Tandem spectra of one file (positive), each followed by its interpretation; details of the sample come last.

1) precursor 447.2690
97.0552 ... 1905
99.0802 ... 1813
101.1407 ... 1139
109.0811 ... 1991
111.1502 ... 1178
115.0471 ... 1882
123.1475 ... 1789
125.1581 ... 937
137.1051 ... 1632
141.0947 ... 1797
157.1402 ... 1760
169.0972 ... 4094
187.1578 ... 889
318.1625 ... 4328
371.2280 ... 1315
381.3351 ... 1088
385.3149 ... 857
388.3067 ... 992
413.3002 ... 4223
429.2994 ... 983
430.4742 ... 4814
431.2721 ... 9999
Small ions: 169.0972 C8H13N2O2+, 99.0802 C6H11O+. Formula: undetermined. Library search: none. Retention 30 s.

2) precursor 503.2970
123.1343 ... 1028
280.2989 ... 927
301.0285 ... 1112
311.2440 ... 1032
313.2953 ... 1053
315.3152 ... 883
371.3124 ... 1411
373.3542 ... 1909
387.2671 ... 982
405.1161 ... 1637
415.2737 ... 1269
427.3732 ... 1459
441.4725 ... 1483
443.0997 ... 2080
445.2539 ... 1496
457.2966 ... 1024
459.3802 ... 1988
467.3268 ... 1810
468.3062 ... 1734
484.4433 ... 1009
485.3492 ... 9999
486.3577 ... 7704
Tentative composition C27H44NaO7+. Some main peaks are unassigned, so the spectrum may be mixed. Retention 98 s.

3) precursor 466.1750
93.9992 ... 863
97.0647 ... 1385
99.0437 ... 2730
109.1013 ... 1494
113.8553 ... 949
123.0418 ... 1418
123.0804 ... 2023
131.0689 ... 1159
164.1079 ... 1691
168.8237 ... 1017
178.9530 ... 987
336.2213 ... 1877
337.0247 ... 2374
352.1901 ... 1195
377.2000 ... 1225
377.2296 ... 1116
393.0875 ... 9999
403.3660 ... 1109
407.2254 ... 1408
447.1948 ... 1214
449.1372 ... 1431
Small ions: 123.0804 C8H11O+, 109.1013 C8H13+, 99.0437 C5H7O2+, 97.0647 C6H9O+. Formula: undetermined. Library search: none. Retention 186 s.

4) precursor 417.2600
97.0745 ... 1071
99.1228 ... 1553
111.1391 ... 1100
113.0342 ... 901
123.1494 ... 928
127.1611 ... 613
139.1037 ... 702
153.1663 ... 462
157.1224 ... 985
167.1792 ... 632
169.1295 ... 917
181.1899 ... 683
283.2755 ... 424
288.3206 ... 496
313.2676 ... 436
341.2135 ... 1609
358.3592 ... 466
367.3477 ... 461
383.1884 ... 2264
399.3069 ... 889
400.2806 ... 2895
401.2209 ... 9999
Small ions: 167.1792 C12H23+, 157.1224 C9H17O2+, 113.0342 C4H5N2O2+. Formula: undetermined. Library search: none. Retention 271 s.

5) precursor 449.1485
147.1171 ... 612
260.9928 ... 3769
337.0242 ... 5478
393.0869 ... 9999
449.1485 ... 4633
Mass differences fit C4H8 to 393.0869. Small ions: 147.1171 C11H15+. Formula candidates: C19H31O8P2+ 0.45; C24H27NaO5P+ 0.10. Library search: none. Retention 309 s.

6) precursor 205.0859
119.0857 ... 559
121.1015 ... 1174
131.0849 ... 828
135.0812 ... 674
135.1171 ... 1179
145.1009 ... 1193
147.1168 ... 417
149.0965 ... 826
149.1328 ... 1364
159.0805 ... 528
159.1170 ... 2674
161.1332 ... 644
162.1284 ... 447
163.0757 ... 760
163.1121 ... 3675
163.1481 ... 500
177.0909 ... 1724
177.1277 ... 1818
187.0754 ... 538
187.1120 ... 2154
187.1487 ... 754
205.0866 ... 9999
Tentative composition C12H13O3+. A better scan would help confirm this. Retention 310 s.

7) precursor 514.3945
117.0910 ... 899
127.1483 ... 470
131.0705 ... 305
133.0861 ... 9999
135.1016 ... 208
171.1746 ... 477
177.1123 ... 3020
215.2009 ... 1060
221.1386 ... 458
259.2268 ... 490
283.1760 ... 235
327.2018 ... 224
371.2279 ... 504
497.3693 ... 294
Tentatively CCCCCCCCCOCCOCCOCCOCCOCCOCCOCCOCCO (C25H52O9, [M+NH4]+). Class: Organooxygen compounds. Confidence 0.56. Retention 319 s.
Possible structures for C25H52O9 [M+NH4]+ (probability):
- CCCCCCCCCOCCOCCOCCOCCOCCOCCOCCOCCO (0.56)
- none of these (0.44)
Peaks:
- 371.2279 = C16H35O9+
- 259.2268 = C15H31O3+
- 221.1386 = C10H21O5+
- 215.2009 = C13H27O2+
- 177.1123 = C8H17O4+
- 171.1746 = C11H23O+
- 133.0861 = C6H13O3+
- 127.1483 = C9H19+
- 117.0910 = C6H13O2+

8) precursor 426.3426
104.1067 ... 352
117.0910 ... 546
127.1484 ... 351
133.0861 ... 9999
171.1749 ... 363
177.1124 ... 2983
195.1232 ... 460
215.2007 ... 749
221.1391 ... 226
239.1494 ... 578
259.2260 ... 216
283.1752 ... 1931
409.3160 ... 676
Tentatively CCCCCCCCCOCCOCCOCCOCCOCCOCCO (C21H44O7, [M+NH4]+). Class: Organooxygen compounds. Confidence 0.53. Retention 332 s.
Possible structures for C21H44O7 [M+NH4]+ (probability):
- CCCCCCCCCOCCOCCOCCOCCOCCOCCO (0.53)
- CC(C)CCCCCCOCCOCCOCCOCCOCCOCCO (in silico) (0.03)
- none of these (0.44)
Peaks:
- 409.3160 = C21H45O7+
- 283.1752 = C12H27O7+
- 239.1494 = C10H23O6+
- 215.2007 = C13H27O2+
- 195.1232 = C8H19O5+
- 177.1124 = C8H17O4+
- 133.0861 = C6H13O3+
- 117.0910 = C6H13O2+

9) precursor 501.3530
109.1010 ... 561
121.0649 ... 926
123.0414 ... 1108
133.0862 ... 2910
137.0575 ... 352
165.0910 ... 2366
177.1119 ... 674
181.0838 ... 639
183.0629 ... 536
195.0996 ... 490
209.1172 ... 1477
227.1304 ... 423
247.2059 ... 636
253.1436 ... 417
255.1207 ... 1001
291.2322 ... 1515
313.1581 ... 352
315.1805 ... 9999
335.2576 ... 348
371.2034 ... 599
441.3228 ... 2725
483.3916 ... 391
Small ions: 133.0862 C6H13O3+, 121.0649 C8H9O+, 109.1010 C8H13+. Commonly read as 133.0862 (polyethylene glycol unit), though other structures fit. Formula candidates: C26H49N2O7+ 0.48. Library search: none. Retention 406 s.

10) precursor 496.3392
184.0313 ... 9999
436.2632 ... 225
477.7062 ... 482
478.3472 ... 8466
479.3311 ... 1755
Composition C24H51NO7P+; not identified further. Some main peaks are unassigned, so the spectrum may be mixed. Retention 446 s.

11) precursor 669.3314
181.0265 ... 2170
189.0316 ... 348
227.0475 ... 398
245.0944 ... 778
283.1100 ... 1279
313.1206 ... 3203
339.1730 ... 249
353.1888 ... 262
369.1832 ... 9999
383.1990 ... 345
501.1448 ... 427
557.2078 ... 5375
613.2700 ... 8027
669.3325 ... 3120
Mass differences fit C4H8 to 613.2700. Formula candidates: C34H55O9P2+ 0.12. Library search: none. Retention 499 s.

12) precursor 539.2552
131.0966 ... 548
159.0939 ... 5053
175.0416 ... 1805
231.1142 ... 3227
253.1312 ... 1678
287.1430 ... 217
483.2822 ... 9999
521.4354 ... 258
Formula candidates: C23H44N2O8PS+ 0.11. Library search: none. Retention 540 s.

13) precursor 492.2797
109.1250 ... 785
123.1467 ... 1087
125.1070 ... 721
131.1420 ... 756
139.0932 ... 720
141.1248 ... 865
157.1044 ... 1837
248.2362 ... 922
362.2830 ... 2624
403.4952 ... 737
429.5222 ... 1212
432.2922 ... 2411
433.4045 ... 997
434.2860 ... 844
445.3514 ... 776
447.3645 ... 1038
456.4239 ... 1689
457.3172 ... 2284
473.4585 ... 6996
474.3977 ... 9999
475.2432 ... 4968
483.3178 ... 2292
Small ions: 125.1070 C7H13N2+. Formula: undetermined. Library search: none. Retention 546 s.

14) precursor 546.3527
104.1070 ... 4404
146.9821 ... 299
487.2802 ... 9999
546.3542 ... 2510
Likely the lipid LPC 18:0 (C26H54NO7P, [M+Na]+). Confidence 0.70. Retention 558 s.
Peaks:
- 546.3542 = C26H54NNaO7P+ precursor
- 487.2802 = C23H45NaO7P+
- 104.1070 = C5H14NO+

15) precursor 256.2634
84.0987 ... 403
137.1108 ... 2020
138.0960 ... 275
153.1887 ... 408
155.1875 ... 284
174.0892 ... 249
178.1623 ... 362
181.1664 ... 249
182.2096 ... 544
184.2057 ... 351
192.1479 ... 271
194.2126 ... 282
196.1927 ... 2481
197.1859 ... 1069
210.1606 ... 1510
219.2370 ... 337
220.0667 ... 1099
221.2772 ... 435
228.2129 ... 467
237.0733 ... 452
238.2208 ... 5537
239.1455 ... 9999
Tentative composition C16H34NO+. Some main peaks are unassigned, so the spectrum may be mixed. Retention 567 s.

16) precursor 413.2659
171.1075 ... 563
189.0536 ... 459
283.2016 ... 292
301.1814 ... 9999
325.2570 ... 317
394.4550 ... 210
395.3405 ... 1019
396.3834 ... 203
Tentative composition C24H38NaO4+. A better scan would help confirm this. Retention 727 s.

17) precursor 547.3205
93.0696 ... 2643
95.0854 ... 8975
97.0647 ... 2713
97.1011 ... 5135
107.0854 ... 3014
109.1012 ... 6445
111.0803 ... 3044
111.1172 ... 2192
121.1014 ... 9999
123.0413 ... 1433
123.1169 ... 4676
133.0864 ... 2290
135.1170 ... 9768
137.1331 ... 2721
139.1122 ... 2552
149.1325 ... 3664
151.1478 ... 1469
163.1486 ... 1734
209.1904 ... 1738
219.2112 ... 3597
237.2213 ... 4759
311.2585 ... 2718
Small ions: 163.1486 C12H19+, 151.1478 C11H19+, 149.1325 C11H17+, 139.1122 C9H15O+, 137.1331 C10H17+, 135.1170 C10H15+, 133.0864 C6H13O3+, 123.1169 C9H15+, 121.1014 C9H13+, 111.1172 C8H15+, 111.0803 C7H11O+, 109.1012 C8H13+, 107.0854 C8H11+, 97.1011 C7H13+, 97.0647 C6H9O+, 95.0854 C7H11+, 93.0696 C7H9+. Commonly read as 133.0864 (polyethylene glycol unit), though other structures fit. Formula candidates: C38H43O3+ 0.50. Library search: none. Retention 799 s.

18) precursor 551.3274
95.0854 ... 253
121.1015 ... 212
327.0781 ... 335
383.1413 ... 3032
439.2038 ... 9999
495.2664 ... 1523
Tentatively bis(2,4-ditert-butylphenyl) phenyl phosphate, CC(C)(C)c1ccc(OP(=O)(Oc2ccccc2)Oc2ccc(C(C)(C)C)cc2C(C)(C)C)c(C(C)(C)C)c1 (C34H47O4P, [M+H]+). Class: Organic phosphoric acids and derivatives. Confidence 0.54. Retention 928 s.
Possible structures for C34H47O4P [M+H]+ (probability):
- bis(2,4-ditert-butylphenyl) phenyl phosphate, CC(C)(C)c1ccc(OP(=O)(Oc2ccccc2)Oc2ccc(C(C)(C)C)cc2C(C)(C)C)c(C(C)(C)C)c1 (0.54)
- none of these (0.46)
Peaks:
- 495.2664 = C30H40O4P+
- 439.2038 = C26H32O4P+
- 383.1413 = C22H24O4P+

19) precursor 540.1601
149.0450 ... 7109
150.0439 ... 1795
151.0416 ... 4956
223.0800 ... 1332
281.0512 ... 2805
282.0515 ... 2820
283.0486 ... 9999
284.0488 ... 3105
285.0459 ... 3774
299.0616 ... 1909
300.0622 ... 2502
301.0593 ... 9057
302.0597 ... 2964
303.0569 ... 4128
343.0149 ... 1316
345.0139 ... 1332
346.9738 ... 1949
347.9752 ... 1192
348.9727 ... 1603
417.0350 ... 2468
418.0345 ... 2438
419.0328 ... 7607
Small ions: 149.0450 C5H9O5+. Formula: undetermined. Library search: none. Retention 1134 s.

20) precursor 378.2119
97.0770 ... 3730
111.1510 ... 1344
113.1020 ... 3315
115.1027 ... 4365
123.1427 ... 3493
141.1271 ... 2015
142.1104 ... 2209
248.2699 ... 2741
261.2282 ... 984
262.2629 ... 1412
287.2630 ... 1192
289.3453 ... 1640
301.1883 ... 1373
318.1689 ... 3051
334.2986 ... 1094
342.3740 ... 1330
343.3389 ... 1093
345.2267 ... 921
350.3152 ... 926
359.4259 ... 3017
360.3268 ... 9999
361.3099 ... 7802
Small ions: 141.1271 C9H17O+. Formula: undetermined. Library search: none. Retention 1209 s.

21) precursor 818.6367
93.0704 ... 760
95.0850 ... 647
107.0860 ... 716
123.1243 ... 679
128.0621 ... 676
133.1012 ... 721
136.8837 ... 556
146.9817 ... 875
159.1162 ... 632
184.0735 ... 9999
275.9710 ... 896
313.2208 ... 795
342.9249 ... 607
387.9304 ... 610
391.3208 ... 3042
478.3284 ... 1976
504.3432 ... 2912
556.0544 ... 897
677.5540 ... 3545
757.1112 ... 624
Small ions: 133.1012 C10H13+, 107.0860 C8H11+, 93.0704 C7H9+. Formula: undetermined. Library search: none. Retention 1235 s.

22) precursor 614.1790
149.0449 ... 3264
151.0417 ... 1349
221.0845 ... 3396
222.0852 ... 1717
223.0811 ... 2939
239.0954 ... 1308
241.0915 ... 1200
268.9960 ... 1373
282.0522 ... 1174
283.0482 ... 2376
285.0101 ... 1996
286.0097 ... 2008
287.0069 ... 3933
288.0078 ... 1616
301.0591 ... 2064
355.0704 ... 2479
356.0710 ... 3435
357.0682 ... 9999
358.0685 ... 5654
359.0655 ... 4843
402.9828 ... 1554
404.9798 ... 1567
Small ions: 149.0449 C5H9O5+. Formula: undetermined. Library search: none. Retention 1239 s.

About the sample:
Organism: Homo sapiens
MS platform: LTQ Orbitrap Velos
Time: 0 h
Extract: chloroform/methanol lipid phase (MPLEx)
Treatment: Ebola virus infection
Method: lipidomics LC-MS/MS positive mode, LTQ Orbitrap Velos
Material: hepatocarcinoma cell line cells
Project: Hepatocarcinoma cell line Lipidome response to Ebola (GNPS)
Keywords: omics, lipidomics, Ebola
